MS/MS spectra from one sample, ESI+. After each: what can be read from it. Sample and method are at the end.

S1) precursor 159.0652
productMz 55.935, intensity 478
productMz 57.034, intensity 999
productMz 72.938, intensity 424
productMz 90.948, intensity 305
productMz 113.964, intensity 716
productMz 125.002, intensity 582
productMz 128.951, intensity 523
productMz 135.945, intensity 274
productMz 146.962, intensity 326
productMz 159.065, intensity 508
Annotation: Ion formula probably C7H11O4+. A better scan would help confirm this. Much of the strong signal is not assigned to this ion. tR 96 s.

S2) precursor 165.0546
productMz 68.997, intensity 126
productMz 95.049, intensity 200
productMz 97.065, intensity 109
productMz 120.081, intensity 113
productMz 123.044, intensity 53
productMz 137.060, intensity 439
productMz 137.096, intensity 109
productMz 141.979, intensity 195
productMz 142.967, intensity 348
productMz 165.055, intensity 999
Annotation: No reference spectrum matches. No formula scored well. Precursor loses CO to 137.060, C2H2O to 123.044. Low-mass fragments fit 95.049 C6H7O+. tR 97 s.

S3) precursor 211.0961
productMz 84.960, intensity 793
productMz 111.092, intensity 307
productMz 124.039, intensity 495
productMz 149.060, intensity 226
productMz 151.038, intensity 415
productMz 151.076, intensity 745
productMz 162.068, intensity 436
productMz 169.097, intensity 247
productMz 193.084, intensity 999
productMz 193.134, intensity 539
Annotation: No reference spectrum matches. No formula scored well. Precursor loses C2H4O2 to 151.076. Low-mass fragments fit 169.097 C8H13N2O2+, 151.076 C9H11O2+. tR 98 s.

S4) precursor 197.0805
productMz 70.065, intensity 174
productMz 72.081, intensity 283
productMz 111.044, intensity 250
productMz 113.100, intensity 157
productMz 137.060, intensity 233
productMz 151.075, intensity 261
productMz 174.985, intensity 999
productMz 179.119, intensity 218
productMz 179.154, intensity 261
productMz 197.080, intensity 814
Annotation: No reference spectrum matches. No formula scored well. Precursor loses CH2O2 to 151.075, C2H4O2 to 137.060. Low-mass fragments fit 137.060 C8H9O2+, 111.044 C6H7O2+. tR 99 s.

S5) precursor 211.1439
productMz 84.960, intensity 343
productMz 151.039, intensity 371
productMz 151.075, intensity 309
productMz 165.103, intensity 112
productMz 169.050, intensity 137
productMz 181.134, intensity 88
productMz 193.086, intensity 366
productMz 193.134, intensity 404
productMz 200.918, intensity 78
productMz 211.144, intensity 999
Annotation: C11H19N2O2+; most likely C11H18N2O2 as [M+H]+. No structure assigned. tR 100 s.

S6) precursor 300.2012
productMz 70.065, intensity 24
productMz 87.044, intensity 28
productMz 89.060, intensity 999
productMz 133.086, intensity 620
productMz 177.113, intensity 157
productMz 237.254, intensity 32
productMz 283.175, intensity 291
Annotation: Tentatively Hexaethylene glycol, OCCOCCOCCOCCOCCOCCO (C12H26O7, [M+NH4]+). Class: Organooxygen compounds. Estimated probability 0.62. tR 101 s.
Peak formulas, by exact mass: 89.060 C4H9O2+; 133.086 C6H13O3+; 283.175 C12H27O7+
Structure candidates for C12H26O7 [M+NH4]+, most likely first: Hexaethylene glycol, OCCOCCOCCOCCOCCOCCO 0.62; other 0.38

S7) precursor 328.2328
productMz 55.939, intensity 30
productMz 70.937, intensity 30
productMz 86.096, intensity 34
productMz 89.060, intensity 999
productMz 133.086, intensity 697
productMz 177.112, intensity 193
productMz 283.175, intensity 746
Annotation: Tentatively CCOCCOCCOCCOCCOCCOCCO (C14H30O7, [M+NH4]+). Estimated probability 0.63. tR 101 s.
Peak formulas, by exact mass: 89.060 C4H9O2+; 133.086 C6H13O3+; 177.112 C8H17O4+; 283.175 C12H27O7+
Structure candidates for C14H30O7 [M+NH4]+, most likely first: CCOCCOCCOCCOCCOCCOCCO 0.63; other 0.37

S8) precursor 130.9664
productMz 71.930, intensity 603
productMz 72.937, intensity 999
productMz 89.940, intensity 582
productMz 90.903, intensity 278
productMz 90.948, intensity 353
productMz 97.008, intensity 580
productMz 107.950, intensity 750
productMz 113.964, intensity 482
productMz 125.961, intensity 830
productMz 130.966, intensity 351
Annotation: Likely iron adduct ion: FeC2H5NO2+. Estimated probability 0.97. tR 103 s.

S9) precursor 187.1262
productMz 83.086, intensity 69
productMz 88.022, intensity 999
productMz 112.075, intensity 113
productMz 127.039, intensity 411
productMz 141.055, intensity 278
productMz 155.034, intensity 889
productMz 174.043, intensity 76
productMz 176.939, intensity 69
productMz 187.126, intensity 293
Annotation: Composition C9H19N2S+; not identified further. A better scan would help confirm this. Much of the strong signal is not assigned to this ion. tR 103 s.

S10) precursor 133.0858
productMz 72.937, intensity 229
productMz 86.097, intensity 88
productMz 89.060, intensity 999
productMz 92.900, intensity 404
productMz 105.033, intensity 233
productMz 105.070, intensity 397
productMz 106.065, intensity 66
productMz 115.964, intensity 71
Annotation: [M+H]+ of C6H12O3; a weak lead is Paraldehyde, CC1OC(C)OC(C)O1 or something close to it. tR 103 s.

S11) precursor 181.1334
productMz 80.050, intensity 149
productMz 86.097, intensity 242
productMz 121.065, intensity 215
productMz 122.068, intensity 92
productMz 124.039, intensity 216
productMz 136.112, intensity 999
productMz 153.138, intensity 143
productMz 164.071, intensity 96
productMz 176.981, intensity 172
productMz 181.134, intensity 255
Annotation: C10H17N2O+; most likely C10H16N2O as [M+H]+. No structure assigned. Estimated probability 0.77. tR 103 s.
Peak formulas, by exact mass: 80.050 C5H6N+; 86.097 C5H12N+; 121.065 C8H9O+; 136.112 C9H14N+; 153.138 C9H17N2+; 181.134 C10H17N2O+ precursor
Structure candidates for C10H16N2O [M+H]+, most likely first: NCCCCCn1cccc1C=O (in silico) 0.19; other 0.81

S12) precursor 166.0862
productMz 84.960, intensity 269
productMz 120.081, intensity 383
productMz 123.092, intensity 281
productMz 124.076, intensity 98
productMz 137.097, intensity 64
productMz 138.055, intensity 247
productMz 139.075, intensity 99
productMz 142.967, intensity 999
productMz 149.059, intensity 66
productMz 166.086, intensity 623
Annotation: C9H12NO2+; most likely C9H11NO2 as [M+H]+. No structure assigned. tR 105 s.

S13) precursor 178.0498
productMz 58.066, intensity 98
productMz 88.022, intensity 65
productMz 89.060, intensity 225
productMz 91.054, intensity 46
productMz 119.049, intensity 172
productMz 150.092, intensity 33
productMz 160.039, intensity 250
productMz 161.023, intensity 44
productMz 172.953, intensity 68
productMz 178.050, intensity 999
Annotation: Composition C9H8NO3+; not identified further. tR 106 s.

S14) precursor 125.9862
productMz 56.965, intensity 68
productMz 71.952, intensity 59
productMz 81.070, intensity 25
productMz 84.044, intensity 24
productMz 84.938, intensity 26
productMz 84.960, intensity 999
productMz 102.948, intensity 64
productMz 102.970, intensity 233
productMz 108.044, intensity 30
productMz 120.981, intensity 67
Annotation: Likely calcium adduct ion: CaC3H4NO2+. Estimated probability 0.65. tR 107 s.

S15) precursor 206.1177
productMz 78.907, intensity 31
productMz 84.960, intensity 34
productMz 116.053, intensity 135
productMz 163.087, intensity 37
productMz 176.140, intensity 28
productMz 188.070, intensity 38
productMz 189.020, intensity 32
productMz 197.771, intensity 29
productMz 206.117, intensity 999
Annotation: Ion formula probably C12H16NO2+. A better scan would help confirm this. tR 107 s.

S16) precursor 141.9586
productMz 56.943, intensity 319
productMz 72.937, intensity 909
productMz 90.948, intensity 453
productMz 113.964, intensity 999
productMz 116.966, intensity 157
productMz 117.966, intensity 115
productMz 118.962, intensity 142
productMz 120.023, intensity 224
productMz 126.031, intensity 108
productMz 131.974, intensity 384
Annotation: Reads as inorganic or metal-containing ion. Estimated probability 0.80. tR 109 s.

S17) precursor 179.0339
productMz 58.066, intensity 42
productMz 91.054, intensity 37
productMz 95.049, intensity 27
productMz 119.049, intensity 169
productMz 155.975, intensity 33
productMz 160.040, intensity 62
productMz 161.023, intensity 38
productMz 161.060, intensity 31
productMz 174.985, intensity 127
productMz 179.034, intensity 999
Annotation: C9H7O4+; most likely C9H6O4 as [M+H]+. No structure assigned. tR 109 s.

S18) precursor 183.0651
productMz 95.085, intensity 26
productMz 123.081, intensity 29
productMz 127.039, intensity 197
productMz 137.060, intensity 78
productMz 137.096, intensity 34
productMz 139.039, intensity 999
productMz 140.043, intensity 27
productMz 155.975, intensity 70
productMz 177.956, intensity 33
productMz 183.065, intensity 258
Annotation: C9H11O4+; most likely C9H10O4 as [M+H]+. No structure assigned. Estimated probability 0.89. tR 110 s.
Peak formulas, by exact mass: 127.039 C6H7O3+; 137.060 C8H9O2+; 139.039 C7H7O3+; 183.065 C9H11O4+ precursor
Structure candidates for C9H10O4 [M+H]+, most likely first: 2-(hydroxymethyl)-2,3-dihydro-1,4-benzodioxin-6-ol, OCC1COc2cc(O)ccc2O1 0.04; 3-(2,4,6-trihydroxyphenyl)propanal, O=CCCc1c(O)cc(O)cc1O 0.03; 3,4-dihydro-2H-chromene-3,5,7-triol, Oc1cc(O)c2c(c1)OCC(O)C2 0.03; other 0.90

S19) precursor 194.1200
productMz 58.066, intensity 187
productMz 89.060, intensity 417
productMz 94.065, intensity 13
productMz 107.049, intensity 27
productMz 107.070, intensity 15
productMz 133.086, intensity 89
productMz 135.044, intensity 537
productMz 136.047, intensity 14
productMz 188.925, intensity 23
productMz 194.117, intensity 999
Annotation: C11H16NO2+; most likely C11H15NO2 as [M+H]+. No structure assigned. Estimated probability 0.82. tR 110 s.
Peak formulas, by exact mass: 58.066 C3H8N+; 107.049 C7H7O+; 135.044 C8H7O2+; 194.117 C11H16NO2+ precursor
Structure candidates for C11H15NO2 [M+H]+, most likely first: Butyl 4-aminobenzoate, CCCCOC(=O)c1ccc(N)cc1 0.20; pentyl pyridine-4-carboxylate, CCCCCOC(=O)c1ccncc1 0.04; other 0.76

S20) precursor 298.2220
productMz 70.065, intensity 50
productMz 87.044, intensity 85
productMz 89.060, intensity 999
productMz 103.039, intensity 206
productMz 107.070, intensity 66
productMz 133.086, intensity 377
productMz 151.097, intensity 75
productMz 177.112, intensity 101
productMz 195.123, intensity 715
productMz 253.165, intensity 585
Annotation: Ion formula probably C13H32NO6+. Estimated probability 0.61. tR 111 s.
Peak formulas, by exact mass: 87.044 C4H7O2+; 89.060 C4H9O2+; 103.039 C4H7O3+; 107.070 C4H11O3+; 133.086 C6H13O3+; 151.097 C6H15O4+; 195.123 C8H19O5+; 253.165 C11H25O6+

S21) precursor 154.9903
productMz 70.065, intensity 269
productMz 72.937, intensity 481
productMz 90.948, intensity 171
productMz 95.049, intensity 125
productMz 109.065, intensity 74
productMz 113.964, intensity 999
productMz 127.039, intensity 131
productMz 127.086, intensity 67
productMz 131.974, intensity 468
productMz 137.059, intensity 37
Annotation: Reads as inorganic or metal-containing ion. Estimated probability 0.80. tR 112 s.

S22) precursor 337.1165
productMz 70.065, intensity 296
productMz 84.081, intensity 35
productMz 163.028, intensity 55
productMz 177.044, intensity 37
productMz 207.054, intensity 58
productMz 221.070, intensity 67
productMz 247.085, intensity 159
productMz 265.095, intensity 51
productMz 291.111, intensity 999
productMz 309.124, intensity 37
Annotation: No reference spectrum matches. Tentative formulas, best first: C11H21N4O6S+ (score 0.15, explains 89%). Precursor loses CH2O2 to 291.111. Low-mass fragments fit 70.065 C4H8N+. Often a marker: 70.065 (proline immonium); isomers are possible. tR 114 s.

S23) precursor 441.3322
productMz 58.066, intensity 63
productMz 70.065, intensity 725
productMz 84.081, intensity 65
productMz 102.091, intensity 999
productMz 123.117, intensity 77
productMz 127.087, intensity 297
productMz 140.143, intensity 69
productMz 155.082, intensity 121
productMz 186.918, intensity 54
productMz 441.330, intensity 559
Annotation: C24H45N2O5+; most likely C24H44N2O5 as [M+H]+. No structure assigned. Estimated probability 0.86. tR 115 s.
Peak formulas, by exact mass: 58.066 C3H8N+; 70.065 C4H8N+; 84.081 C5H10N+; 102.091 C5H12NO+; 123.117 C9H15+; 127.087 C6H11N2O+; 140.143 C9H18N+; 155.082 C7H11N2O2+; 441.330 C24H45N2O5+ precursor

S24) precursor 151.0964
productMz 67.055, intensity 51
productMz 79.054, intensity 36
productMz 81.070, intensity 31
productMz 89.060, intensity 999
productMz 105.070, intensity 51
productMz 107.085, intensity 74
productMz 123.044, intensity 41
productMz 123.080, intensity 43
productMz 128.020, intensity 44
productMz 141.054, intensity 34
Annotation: [M+H]+ of C6H14O4; a weak lead is Triethylene glycol, OCCOCCOCCO or something close to it. Estimated probability 0.52. tR 115 s.
Peak formulas, by exact mass: 67.055 C5H7+; 89.060 C4H9O2+
Structure candidates for C6H14O4 [M+H]+, most likely first: Triethylene glycol, OCCOCCOCCO 0.47; other 0.53

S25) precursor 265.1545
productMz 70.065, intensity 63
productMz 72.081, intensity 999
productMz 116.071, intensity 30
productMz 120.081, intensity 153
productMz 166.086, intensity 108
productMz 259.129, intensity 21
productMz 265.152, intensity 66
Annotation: [M+H]+ of C14H20N2O3; probably Valylphenylalanine, CC(C)C(N)C(=O)NC(Cc1ccccc1)C(=O)O or a near isomer. Estimated probability 0.76. tR 116 s.
Peak formulas, by exact mass: 70.065 C4H8N+; 72.081 C4H10N+; 120.081 C8H10N+; 166.086 C9H12NO2+; 265.152 C14H21N2O3+ precursor
Structure candidates for C14H20N2O3 [M+H]+, most likely first: Valylphenylalanine, CC(C)C(N)C(=O)NC(Cc1ccccc1)C(=O)O 0.76; other 0.24

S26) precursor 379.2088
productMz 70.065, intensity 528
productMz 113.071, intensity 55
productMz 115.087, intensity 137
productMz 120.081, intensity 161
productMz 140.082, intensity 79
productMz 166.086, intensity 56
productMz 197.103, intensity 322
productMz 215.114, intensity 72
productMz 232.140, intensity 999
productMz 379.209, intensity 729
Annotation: [M+H]+ of C17H26N6O4; a weak lead is Gly-Arg-Phe, NCC(=O)NC(CCCN=C(N)N)C(=O)NC(Cc1ccccc1)C(=O)O or something close to it. Class: Polypeptides. Estimated probability 0.63. tR 117 s.
Peak formulas, by exact mass: 70.065 C4H8N+; 113.071 C5H9N2O+; 115.087 C5H11N2O+; 120.081 C8H10N+; 140.082 C6H10N3O+; 166.086 C9H12NO2+; 197.103 C8H13N4O2+; 215.114 C8H15N4O3+; 232.140 C8H18N5O3+; 379.209 C17H27N6O4+ precursor
Structure candidates for C17H26N6O4 [M+H]+, most likely first: Gly-Arg-Phe, NCC(=O)NC(CCCN=C(N)N)C(=O)NC(Cc1ccccc1)C(=O)O 0.63; Arg-Gly-Phe, NC(N)=NCCCC(N)C(=O)NCC(=O)NC(Cc1ccccc1)C(=O)O 0.10; other 0.27

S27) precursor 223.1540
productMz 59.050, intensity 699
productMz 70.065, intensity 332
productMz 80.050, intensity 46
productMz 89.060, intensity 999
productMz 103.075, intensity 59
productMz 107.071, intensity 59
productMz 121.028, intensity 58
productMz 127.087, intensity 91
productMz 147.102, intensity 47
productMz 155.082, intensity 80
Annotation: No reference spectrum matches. No formula scored well. Low-mass fragments fit 127.087 C6H11N2O+, 107.071 C4H11O3+, 103.075 C5H11O2+, 89.060 C4H9O2+, 70.065 C4H8N+, 59.050 C3H7O+. Often a marker: 89.060 (polyethylene glycol unit), 70.065 (proline immonium); isomers are possible. tR 117 s.

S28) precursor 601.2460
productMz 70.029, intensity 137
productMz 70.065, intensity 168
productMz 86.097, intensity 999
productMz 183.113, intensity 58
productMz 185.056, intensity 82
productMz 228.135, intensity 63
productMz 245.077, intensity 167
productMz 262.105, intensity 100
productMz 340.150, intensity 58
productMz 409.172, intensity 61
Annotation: C24H37N6O12+; most likely C24H36N6O12 as [M+H]+. No structure assigned. Estimated probability 0.89. tR 118 s.
Peak formulas, by exact mass: 70.029 C3H4NO+; 70.065 C4H8N+; 86.097 C5H12N+; 183.113 C9H15N2O2+; 185.056 C7H9N2O4+; 228.135 C10H18N3O3+; 245.077 C9H13N2O6+; 340.150 C15H22N3O6+
Structure candidates for C24H36N6O12 [M+H]+, most likely first: CC(C)CC(NC(=O)C(CC(=O)O)NC(=O)C1CCC(=O)N1)C(=O)NC(CC(N)=O)C(=O)NC(CCC(=O)O)C(=O)O (in silico) 0.16; other 0.84

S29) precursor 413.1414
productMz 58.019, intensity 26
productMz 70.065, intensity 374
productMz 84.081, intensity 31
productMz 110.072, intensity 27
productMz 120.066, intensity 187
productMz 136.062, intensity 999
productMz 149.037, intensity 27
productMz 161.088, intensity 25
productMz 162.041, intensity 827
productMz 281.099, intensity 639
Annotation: [M+H]+ of C15H20N6O8, probably N6-Threonylcarbamoyladenosine, CC(O)C(NC(=O)Nc1ncnc2c1ncn2C1OC(CO)C(O)C1O)C(=O)O. Class: Purine nucleosides. Estimated probability 0.75. tR 118 s.
Peak formulas, by exact mass: 70.065 C4H8N+; 120.066 C4H10NO3+ from *NC(C(=O)O)C(C)O; 136.062 C5H6N5+ protonated adenine; 162.041 C6H4N5O+; 281.099 C10H13N6O4+ from *n1cnc2c(NC(=O)NC(C(=O)O)C(C)O)ncnc21
Structure candidates for C15H20N6O8 [M+H]+, most likely first: N6-Threonylcarbamoyladenosine, CC(O)C(NC(=O)Nc1ncnc2c1ncn2C1OC(CO)C(O)C1O)C(=O)O 0.75; other 0.25

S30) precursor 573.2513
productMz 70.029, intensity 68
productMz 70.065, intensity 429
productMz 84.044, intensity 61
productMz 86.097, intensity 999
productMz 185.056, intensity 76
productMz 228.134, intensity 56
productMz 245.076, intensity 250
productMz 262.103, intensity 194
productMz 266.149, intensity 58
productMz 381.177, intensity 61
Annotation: C23H37N6O11+; most likely C23H36N6O11 as [M+H]+. No structure assigned. Estimated probability 0.86. tR 119 s.
Peak formulas, by exact mass: 70.029 C3H4NO+; 70.065 C4H8N+; 84.044 C4H6NO+; 86.097 C5H12N+; 185.056 C7H9N2O4+; 228.134 C10H18N3O3+; 245.076 C9H13N2O6+; 262.103 C9H16N3O6+

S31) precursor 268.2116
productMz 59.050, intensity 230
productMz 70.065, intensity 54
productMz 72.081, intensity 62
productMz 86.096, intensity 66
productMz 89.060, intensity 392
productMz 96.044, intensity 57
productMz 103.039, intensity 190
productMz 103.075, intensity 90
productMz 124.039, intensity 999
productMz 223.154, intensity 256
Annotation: Ion formula probably C12H30NO5+. The call may need more than this one scan. Estimated probability 0.71. tR 120 s.
Peak formulas, by exact mass: 59.050 C3H7O+; 89.060 C4H9O2+; 103.039 C4H7O3+; 103.075 C5H11O2+; 223.154 C10H23O5+

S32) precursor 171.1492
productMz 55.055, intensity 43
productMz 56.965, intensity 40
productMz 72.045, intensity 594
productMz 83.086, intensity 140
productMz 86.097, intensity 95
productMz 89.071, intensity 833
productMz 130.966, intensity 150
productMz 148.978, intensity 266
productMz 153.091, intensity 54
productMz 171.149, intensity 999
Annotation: Tentatively 3-Cyclohexyl-1,1-dimethylurea, CN(C)C(=O)NC1CCCCC1 (C9H18N2O, [M+H]+). Estimated probability 0.56. tR 120 s.
Peak formulas, by exact mass: 55.055 C4H7+; 72.045 C3H6NO+; 83.086 C6H11+; 86.097 C5H12N+; 89.071 C3H9N2O+; 171.149 C9H19N2O+ precursor
Structure candidates for C9H18N2O [M+H]+, most likely first: 3-Cyclohexyl-1,1-dimethylurea, CN(C)C(=O)NC1CCCCC1 0.56; other 0.44

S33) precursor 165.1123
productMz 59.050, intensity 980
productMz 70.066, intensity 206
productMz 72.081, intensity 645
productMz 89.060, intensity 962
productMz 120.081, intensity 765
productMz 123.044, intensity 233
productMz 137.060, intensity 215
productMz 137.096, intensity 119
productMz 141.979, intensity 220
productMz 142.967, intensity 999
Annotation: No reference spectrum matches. No formula scored well. Low-mass fragments fit 120.081 C8H10N+, 89.060 C4H9O2+, 72.081 C4H10N+, 70.066 C4H8N+, 59.050 C3H7O+. Often a marker: 120.081 (phenylalanine immonium), 89.060 (polyethylene glycol unit), 70.066 (proline immonium); isomers are possible. tR 121 s.

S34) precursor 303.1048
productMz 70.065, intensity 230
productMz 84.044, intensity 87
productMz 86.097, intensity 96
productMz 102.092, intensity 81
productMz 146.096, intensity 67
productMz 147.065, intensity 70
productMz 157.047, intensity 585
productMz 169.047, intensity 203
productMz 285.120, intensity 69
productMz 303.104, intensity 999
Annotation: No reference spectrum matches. No formula scored well. Precursor loses C6H10O4 to 157.047. Low-mass fragments fit 102.092 C5H12NO+, 86.097 C5H12N+, 84.044 C4H6NO+, 70.065 C4H8N+. Often a marker: 86.097 (leucine or isoleucine immonium), 70.065 (proline immonium); isomers are possible. tR 122 s.

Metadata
Source: Homo sapiens
Instrument: Q Exactive
Preparation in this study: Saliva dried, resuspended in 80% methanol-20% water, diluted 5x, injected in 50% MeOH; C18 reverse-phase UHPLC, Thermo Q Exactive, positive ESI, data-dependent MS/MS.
Sample: extract: 80% methanol; material: saliva; time: waking
Dataset: SEED - Saliva Dataset
Keywords: saliva, human, SEED
